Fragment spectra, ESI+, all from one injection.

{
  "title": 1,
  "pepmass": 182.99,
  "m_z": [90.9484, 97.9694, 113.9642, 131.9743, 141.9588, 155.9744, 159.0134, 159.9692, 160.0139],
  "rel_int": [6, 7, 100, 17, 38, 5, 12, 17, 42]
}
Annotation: Likely inorganic or metal-containing ion. (p = 0.80). RT = 0.7 min

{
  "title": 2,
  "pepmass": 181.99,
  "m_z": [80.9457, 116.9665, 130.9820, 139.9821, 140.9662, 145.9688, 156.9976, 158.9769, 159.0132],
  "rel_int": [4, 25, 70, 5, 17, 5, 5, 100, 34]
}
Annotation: Likely inorganic or metal-containing ion. (p = 0.80). RT = 0.8 min

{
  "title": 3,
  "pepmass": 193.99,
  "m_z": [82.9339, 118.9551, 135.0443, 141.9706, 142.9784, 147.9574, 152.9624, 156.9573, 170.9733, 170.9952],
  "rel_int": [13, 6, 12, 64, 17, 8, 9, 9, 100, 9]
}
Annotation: Likely inorganic or metal-containing ion. (p = 0.80). RT = 0.8 min

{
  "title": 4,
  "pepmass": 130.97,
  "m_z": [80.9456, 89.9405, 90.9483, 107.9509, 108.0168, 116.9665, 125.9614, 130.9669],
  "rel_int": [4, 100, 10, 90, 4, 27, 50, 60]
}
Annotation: Likely inorganic or metal-containing ion. (p = 0.80). RT = 0.7 min

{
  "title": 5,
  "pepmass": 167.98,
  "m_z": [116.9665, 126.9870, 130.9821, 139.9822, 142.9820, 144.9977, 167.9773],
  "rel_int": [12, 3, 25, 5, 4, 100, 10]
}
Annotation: Likely inorganic or metal-containing ion. (p = 0.80). RT = 0.8 min

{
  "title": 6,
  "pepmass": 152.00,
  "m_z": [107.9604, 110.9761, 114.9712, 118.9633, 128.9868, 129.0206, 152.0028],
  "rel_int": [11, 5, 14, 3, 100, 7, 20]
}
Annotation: Likely inorganic or metal-containing ion. (p = 0.80). RT = 0.7 min

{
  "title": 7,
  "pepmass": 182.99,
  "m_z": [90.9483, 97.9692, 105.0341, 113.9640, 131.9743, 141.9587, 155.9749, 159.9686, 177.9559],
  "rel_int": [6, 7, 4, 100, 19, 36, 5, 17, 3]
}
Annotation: Likely inorganic or metal-containing ion. (p = 0.80). RT = 0.8 min

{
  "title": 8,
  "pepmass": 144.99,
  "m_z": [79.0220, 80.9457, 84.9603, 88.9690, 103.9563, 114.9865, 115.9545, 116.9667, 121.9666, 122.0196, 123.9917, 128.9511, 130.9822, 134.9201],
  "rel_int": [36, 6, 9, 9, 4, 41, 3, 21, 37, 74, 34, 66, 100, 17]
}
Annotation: Likely inorganic or metal-containing ion. (p = 0.80). RT = 0.7 min

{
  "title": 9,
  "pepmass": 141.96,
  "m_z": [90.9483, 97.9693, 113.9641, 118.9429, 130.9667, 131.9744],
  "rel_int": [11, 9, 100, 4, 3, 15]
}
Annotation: Likely inorganic or metal-containing ion. (p = 0.80). RT = 0.7 min

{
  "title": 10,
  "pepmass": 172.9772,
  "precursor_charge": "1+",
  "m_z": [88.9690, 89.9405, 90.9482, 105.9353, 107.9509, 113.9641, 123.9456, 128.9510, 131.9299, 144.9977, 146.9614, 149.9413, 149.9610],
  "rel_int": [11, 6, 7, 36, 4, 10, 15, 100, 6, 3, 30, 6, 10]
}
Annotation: Likely inorganic or metal-containing ion. (p = 0.80). RT = 0.7 min

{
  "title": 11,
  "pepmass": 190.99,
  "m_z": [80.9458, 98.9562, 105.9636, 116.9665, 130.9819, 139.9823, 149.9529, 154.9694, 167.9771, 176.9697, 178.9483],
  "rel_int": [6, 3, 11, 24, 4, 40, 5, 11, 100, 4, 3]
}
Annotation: Likely inorganic or metal-containing ion. (p = 0.80). RT = 0.8 min

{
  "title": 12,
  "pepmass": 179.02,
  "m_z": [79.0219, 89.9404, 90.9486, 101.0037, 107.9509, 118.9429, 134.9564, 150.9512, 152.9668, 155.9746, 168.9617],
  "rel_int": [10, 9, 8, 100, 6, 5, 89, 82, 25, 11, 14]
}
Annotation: Likely inorganic or metal-containing ion. (p = 0.80). RT = 0.7 min

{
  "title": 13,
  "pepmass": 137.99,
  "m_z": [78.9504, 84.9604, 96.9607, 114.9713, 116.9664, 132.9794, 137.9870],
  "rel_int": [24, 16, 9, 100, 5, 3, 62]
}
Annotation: Likely inorganic or metal-containing ion. (p = 0.80). RT = 0.7 min

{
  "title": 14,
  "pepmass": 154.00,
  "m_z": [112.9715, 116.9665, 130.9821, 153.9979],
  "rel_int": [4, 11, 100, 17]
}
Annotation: Likely inorganic or metal-containing ion. (p = 0.80). RT = 0.7 min

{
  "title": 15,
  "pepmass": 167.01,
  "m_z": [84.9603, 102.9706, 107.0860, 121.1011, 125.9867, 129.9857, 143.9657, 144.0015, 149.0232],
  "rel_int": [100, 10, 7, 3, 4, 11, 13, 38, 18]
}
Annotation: Likely inorganic or metal-containing ion. A better scan would help confirm this. (p = 0.77). RT = 0.8 min

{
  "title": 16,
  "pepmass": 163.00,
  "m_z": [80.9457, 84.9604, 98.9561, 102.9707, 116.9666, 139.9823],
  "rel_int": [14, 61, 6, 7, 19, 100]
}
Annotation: Likely inorganic or metal-containing ion. (p = 0.80). RT = 0.7 min

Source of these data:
Instrument: Q Exactive
Study design: A mixture of 137 standard compounds at equimolar concentration was serially diluted tenfold from 10 uM to 100 pM to build a calibration curve. Each dilution series was injected three times on different days under identical conditions.
Preparation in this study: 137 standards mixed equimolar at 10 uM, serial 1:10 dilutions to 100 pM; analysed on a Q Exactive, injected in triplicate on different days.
Material: mixture of 137 standard compounds
Method: Q Exactive
Dose: 1 nM
Run type: standard
Project: 137 Standarts QE No Background
